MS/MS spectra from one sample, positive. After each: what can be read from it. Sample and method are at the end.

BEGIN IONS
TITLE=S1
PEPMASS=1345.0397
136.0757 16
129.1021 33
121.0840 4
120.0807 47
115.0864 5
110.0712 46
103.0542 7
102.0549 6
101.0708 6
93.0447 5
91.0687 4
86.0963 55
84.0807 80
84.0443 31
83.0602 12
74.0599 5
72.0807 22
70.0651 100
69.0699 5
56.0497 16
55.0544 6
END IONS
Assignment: By mass alone: 136.0757 C8H10NO+, 115.0864 C5H11N2O+, 110.0712 C5H8N3+, 103.0542 C8H7+, 102.0549 C4H8NO2+, 101.0708 C4H9N2O+, 93.0447 C5H5N2+, 86.0963 C5H12N+, 84.0807 C5H10N+, 84.0443 C4H6NO+, 83.0602 C4H7N2+, 72.0807 C4H10N+, 70.0651 C4H8N+, 56.0497 C3H6N+, 55.0544 C4H7+. Commonly read as 136.0757 (tyrosine immonium), 110.0712 (histidine immonium), 86.0963 (leucine or isoleucine immonium), though other structures fit. No formula scored well. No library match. Elutes at 294 s.

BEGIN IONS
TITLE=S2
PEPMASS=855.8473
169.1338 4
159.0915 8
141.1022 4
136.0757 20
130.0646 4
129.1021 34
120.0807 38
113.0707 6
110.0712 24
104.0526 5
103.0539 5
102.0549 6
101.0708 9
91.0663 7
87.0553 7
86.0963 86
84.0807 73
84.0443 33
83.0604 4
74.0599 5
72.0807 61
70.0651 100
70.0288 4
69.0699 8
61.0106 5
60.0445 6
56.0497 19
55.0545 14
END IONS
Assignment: By mass alone: 159.0915 C10H11N2+, 136.0757 C8H10NO+, 113.0707 C5H9N2O+, 110.0712 C5H8N3+, 102.0549 C4H8NO2+, 101.0708 C4H9N2O+, 87.0553 C3H7N2O+, 86.0963 C5H12N+, 84.0807 C5H10N+, 84.0443 C4H6NO+, 72.0807 C4H10N+, 70.0651 C4H8N+, 69.0699 C5H9+, 60.0445 C2H6NO+, 56.0497 C3H6N+, 55.0545 C4H7+. Commonly read as 136.0757 (tyrosine immonium), 110.0712 (histidine immonium), 86.0963 (leucine or isoleucine immonium), though other structures fit. No formula scored well. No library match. Elutes at 294 s.

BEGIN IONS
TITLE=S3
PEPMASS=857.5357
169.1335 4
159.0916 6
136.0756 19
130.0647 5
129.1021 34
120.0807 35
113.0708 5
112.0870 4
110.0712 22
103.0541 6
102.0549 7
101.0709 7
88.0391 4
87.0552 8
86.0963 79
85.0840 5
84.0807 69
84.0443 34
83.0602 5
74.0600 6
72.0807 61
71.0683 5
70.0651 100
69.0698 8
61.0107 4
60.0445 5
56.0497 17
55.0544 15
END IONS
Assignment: Ion formula probably C42H78N2NaO14+. This ion alone may not settle the call. (p = 0.54). Elutes at 295 s.
Peak formulas, by exact mass: 55.0544 C4H7+ | 56.0497 C3H6N+ | 60.0445 C2H6NO+ | 69.0698 C5H9+ | 70.0651 C4H8N+ | 72.0807 C4H10N+ | 74.0600 C3H8NO+ | 83.0602 C4H7N2+ | 84.0443 C4H6NO+ | 84.0807 C5H10N+ | 86.0963 C5H12N+ | 87.0552 C3H7N2O+ | 88.0391 C3H6NO2+ | 101.0709 C4H9N2O+ | 102.0549 C4H8NO2+ | 103.0541 C8H7+ | 113.0708 C5H9N2O+ | 130.0647 C9H8N+ | 136.0756 C8H10NO+ | 159.0916 C10H11N2+ | 169.1335 C9H17N2O+

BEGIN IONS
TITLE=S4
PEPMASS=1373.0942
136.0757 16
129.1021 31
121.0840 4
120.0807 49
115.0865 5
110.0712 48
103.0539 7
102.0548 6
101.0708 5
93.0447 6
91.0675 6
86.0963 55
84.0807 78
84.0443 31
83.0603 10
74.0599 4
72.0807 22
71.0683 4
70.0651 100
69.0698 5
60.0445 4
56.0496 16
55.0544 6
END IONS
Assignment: By mass alone: 136.0757 C8H10NO+, 110.0712 C5H8N3+, 103.0539 C8H7+, 102.0548 C4H8NO2+, 101.0708 C4H9N2O+, 93.0447 C5H5N2+, 86.0963 C5H12N+, 84.0807 C5H10N+, 84.0443 C4H6NO+, 83.0603 C4H7N2+, 72.0807 C4H10N+, 70.0651 C4H8N+, 56.0496 C3H6N+, 55.0544 C4H7+. Commonly read as 136.0757 (tyrosine immonium), 110.0712 (histidine immonium), 86.0963 (leucine or isoleucine immonium), though other structures fit. No formula scored well. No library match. Elutes at 295 s.

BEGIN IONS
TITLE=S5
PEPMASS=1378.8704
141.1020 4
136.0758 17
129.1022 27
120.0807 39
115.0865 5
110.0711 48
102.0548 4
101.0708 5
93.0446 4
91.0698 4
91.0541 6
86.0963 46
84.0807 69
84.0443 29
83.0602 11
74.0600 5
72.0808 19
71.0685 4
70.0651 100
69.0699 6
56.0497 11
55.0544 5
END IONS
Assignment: By mass alone: 136.0758 C8H10NO+, 110.0711 C5H8N3+, 91.0541 C7H7+, 86.0963 C5H12N+, 84.0807 C5H10N+, 84.0443 C4H6NO+, 83.0602 C4H7N2+, 74.0600 C3H8NO+, 72.0808 C4H10N+, 70.0651 C4H8N+, 69.0699 C5H9+, 56.0497 C3H6N+. Commonly read as 136.0758 (tyrosine immonium), 110.0711 (histidine immonium), 86.0963 (leucine or isoleucine immonium), though other structures fit. No formula scored well. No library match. Elutes at 295 s.

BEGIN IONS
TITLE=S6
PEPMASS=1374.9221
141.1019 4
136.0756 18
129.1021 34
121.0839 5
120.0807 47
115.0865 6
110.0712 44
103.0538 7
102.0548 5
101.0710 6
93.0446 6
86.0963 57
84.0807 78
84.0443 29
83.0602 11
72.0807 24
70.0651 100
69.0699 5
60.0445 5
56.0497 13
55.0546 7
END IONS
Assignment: By mass alone: 136.0756 C8H10NO+, 115.0865 C5H11N2O+, 110.0712 C5H8N3+, 103.0538 C8H7+, 102.0548 C4H8NO2+, 101.0710 C4H9N2O+, 93.0446 C5H5N2+, 86.0963 C5H12N+, 84.0807 C5H10N+, 84.0443 C4H6NO+, 83.0602 C4H7N2+, 72.0807 C4H10N+, 70.0651 C4H8N+, 69.0699 C5H9+, 60.0445 C2H6NO+, 56.0497 C3H6N+, 55.0546 C4H7+. Commonly read as 136.0756 (tyrosine immonium), 110.0712 (histidine immonium), 86.0963 (leucine or isoleucine immonium), though other structures fit. No formula scored well. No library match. Elutes at 295 s.

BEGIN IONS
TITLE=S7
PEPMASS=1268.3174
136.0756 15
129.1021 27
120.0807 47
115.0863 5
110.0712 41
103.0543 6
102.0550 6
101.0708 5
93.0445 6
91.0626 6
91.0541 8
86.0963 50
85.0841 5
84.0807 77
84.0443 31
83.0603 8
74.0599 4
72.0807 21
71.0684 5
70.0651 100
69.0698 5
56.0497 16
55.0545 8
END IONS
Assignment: By mass alone: 136.0756 C8H10NO+, 115.0863 C5H11N2O+, 110.0712 C5H8N3+, 103.0543 C8H7+, 102.0550 C4H8NO2+, 101.0708 C4H9N2O+, 93.0445 C5H5N2+, 91.0541 C7H7+, 86.0963 C5H12N+, 84.0807 C5H10N+, 84.0443 C4H6NO+, 83.0603 C4H7N2+, 72.0807 C4H10N+, 70.0651 C4H8N+, 69.0698 C5H9+, 56.0497 C3H6N+, 55.0545 C4H7+. Commonly read as 110.0712 (histidine immonium), 86.0963 (leucine or isoleucine immonium), 84.0807 (lysine or pipecolate immonium), though other structures fit. No formula scored well. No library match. Elutes at 295 s.

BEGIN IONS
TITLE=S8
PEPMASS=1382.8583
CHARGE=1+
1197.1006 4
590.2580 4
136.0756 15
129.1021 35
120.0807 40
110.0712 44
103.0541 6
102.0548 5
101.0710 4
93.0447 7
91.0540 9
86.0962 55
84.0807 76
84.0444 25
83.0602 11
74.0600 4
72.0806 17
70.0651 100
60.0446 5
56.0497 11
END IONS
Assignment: By mass alone: 136.0756 C8H10NO+, 110.0712 C5H8N3+, 103.0541 C8H7+, 102.0548 C4H8NO2+, 93.0447 C5H5N2+, 91.0540 C7H7+, 86.0962 C5H12N+, 84.0807 C5H10N+, 84.0444 C4H6NO+, 83.0602 C4H7N2+, 72.0806 C4H10N+, 70.0651 C4H8N+, 56.0497 C3H6N+. Commonly read as 110.0712 (histidine immonium), 86.0962 (leucine or isoleucine immonium), 84.0807 (lysine or pipecolate immonium), though other structures fit. No formula scored well. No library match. Elutes at 296 s.

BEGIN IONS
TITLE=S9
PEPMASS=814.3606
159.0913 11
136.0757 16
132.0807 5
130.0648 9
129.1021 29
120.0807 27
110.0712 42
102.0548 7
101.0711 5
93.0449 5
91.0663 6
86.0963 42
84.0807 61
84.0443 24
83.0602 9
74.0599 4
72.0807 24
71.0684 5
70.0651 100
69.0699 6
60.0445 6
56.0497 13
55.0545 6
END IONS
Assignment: By mass alone: 159.0913 C10H11N2+, 136.0757 C8H10NO+, 130.0648 C9H8N+, 110.0712 C5H8N3+, 102.0548 C4H8NO2+, 93.0449 C5H5N2+, 86.0963 C5H12N+, 84.0807 C5H10N+, 84.0443 C4H6NO+, 83.0602 C4H7N2+, 72.0807 C4H10N+, 70.0651 C4H8N+, 69.0699 C5H9+, 60.0445 C2H6NO+, 56.0497 C3H6N+, 55.0545 C4H7+. Commonly read as 136.0757 (tyrosine immonium), 110.0712 (histidine immonium), 86.0963 (leucine or isoleucine immonium), though other structures fit. No formula scored well. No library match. Elutes at 296 s.

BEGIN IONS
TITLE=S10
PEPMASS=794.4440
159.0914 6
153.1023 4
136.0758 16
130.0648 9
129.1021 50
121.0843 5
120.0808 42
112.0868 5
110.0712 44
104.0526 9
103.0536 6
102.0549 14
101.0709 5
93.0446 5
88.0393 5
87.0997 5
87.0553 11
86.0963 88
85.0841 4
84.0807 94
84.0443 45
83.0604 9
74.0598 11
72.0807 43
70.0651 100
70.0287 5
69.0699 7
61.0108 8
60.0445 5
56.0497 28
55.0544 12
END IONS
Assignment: By mass alone: 159.0914 C10H11N2+, 136.0758 C8H10NO+, 130.0648 C9H8N+, 112.0868 C5H10N3+, 110.0712 C5H8N3+, 103.0536 C8H7+, 102.0549 C4H8NO2+, 101.0709 C4H9N2O+, 93.0446 C5H5N2+, 88.0393 C3H6NO2+, 87.0553 C3H7N2O+, 86.0963 C5H12N+, 84.0807 C5H10N+, 84.0443 C4H6NO+, 83.0604 C4H7N2+, 74.0598 C3H8NO+, 72.0807 C4H10N+, 70.0651 C4H8N+, 70.0287 C3H4NO+, 69.0699 C5H9+, 56.0497 C3H6N+, 55.0544 C4H7+. Commonly read as 136.0758 (tyrosine immonium), 110.0712 (histidine immonium), 86.0963 (leucine or isoleucine immonium), though other structures fit. No formula scored well. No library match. Elutes at 296 s.

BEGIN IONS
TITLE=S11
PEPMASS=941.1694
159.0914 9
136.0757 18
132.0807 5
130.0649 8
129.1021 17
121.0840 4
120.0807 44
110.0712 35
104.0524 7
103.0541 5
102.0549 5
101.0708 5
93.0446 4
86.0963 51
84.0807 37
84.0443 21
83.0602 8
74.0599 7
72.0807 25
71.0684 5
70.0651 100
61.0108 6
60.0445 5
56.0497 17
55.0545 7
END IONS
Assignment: By mass alone: 159.0914 C10H11N2+, 136.0757 C8H10NO+, 130.0649 C9H8N+, 110.0712 C5H8N3+, 102.0549 C4H8NO2+, 101.0708 C4H9N2O+, 86.0963 C5H12N+, 84.0807 C5H10N+, 84.0443 C4H6NO+, 83.0602 C4H7N2+, 74.0599 C3H8NO+, 72.0807 C4H10N+, 70.0651 C4H8N+, 56.0497 C3H6N+, 55.0545 C4H7+. Commonly read as 136.0757 (tyrosine immonium), 110.0712 (histidine immonium), 86.0963 (leucine or isoleucine immonium), though other structures fit. No formula scored well. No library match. Elutes at 296 s.

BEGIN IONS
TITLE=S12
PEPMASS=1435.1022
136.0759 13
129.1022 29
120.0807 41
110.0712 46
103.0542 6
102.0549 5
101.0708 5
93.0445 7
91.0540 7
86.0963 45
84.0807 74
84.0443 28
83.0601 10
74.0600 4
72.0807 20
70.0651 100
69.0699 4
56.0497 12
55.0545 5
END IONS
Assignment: By mass alone: 136.0759 C8H10NO+, 110.0712 C5H8N3+, 103.0542 C8H7+, 102.0549 C4H8NO2+, 101.0708 C4H9N2O+, 93.0445 C5H5N2+, 91.0540 C7H7+, 86.0963 C5H12N+, 84.0807 C5H10N+, 84.0443 C4H6NO+, 83.0601 C4H7N2+, 72.0807 C4H10N+, 70.0651 C4H8N+, 56.0497 C3H6N+, 55.0545 C4H7+. Commonly read as 110.0712 (histidine immonium), 86.0963 (leucine or isoleucine immonium), 84.0807 (lysine or pipecolate immonium), though other structures fit. No formula scored well. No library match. Elutes at 296 s.

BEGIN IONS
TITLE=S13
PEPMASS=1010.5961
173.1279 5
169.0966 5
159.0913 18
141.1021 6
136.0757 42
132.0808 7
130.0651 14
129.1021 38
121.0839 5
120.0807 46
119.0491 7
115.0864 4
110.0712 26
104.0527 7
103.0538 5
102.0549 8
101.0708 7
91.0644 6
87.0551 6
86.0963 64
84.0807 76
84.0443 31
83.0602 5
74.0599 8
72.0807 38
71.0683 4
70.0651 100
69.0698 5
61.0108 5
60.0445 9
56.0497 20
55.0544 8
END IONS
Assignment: By mass alone: 159.0913 C10H11N2+, 141.1021 C7H13N2O+, 136.0757 C8H10NO+, 132.0808 C9H10N+, 130.0651 C9H8N+, 110.0712 C5H8N3+, 102.0549 C4H8NO2+, 101.0708 C4H9N2O+, 87.0551 C3H7N2O+, 86.0963 C5H12N+, 84.0807 C5H10N+, 84.0443 C4H6NO+, 74.0599 C3H8NO+, 72.0807 C4H10N+, 70.0651 C4H8N+, 69.0698 C5H9+, 60.0445 C2H6NO+, 56.0497 C3H6N+, 55.0544 C4H7+. Commonly read as 159.0913 (tryptophan immonium), 136.0757 (tyrosine immonium), 110.0712 (histidine immonium), though other structures fit. No formula scored well. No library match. Elutes at 297 s.

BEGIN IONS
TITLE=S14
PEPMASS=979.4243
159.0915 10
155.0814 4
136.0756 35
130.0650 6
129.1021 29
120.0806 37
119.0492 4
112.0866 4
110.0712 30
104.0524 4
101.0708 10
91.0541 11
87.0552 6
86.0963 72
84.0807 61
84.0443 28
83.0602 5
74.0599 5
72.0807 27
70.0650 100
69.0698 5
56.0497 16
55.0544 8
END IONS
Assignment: By mass alone: 159.0915 C10H11N2+, 136.0756 C8H10NO+, 130.0650 C9H8N+, 110.0712 C5H8N3+, 101.0708 C4H9N2O+, 91.0541 C7H7+, 87.0552 C3H7N2O+, 86.0963 C5H12N+, 84.0807 C5H10N+, 84.0443 C4H6NO+, 72.0807 C4H10N+, 70.0650 C4H8N+, 56.0497 C3H6N+, 55.0544 C4H7+. Commonly read as 136.0756 (tyrosine immonium), 110.0712 (histidine immonium), 86.0963 (leucine or isoleucine immonium), though other structures fit. No formula scored well. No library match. Elutes at 297 s.

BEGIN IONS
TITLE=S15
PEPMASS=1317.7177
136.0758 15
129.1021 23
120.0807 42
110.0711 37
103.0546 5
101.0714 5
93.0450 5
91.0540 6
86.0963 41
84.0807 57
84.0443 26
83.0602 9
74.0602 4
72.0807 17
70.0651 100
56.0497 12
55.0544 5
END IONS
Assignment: By mass alone: 136.0758 C8H10NO+, 110.0711 C5H8N3+, 93.0450 C5H5N2+, 91.0540 C7H7+, 86.0963 C5H12N+, 84.0807 C5H10N+, 84.0443 C4H6NO+, 83.0602 C4H7N2+, 72.0807 C4H10N+, 70.0651 C4H8N+, 56.0497 C3H6N+, 55.0544 C4H7+. Commonly read as 136.0758 (tyrosine immonium), 110.0711 (histidine immonium), 86.0963 (leucine or isoleucine immonium), though other structures fit. No formula scored well. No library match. Elutes at 297 s.

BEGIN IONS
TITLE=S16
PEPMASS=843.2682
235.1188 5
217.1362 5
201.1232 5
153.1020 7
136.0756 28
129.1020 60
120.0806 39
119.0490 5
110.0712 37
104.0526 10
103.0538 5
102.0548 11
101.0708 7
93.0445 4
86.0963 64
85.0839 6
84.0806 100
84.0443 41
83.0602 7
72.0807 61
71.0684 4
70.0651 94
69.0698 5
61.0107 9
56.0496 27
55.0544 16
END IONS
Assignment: By mass alone: 153.1020 C8H13N2O+, 136.0756 C8H10NO+, 110.0712 C5H8N3+, 103.0538 C8H7+, 102.0548 C4H8NO2+, 101.0708 C4H9N2O+, 86.0963 C5H12N+, 84.0806 C5H10N+, 84.0443 C4H6NO+, 83.0602 C4H7N2+, 72.0807 C4H10N+, 70.0651 C4H8N+, 69.0698 C5H9+, 56.0496 C3H6N+, 55.0544 C4H7+. Commonly read as 136.0756 (tyrosine immonium), 110.0712 (histidine immonium), 86.0963 (leucine or isoleucine immonium), though other structures fit. No formula scored well. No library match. Elutes at 297 s.

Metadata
Source: Mus musculus
Acquired on: Q Exactive
Material: liver
Extract: 70% methanol
Title: BAAT knockout mouse metabolome
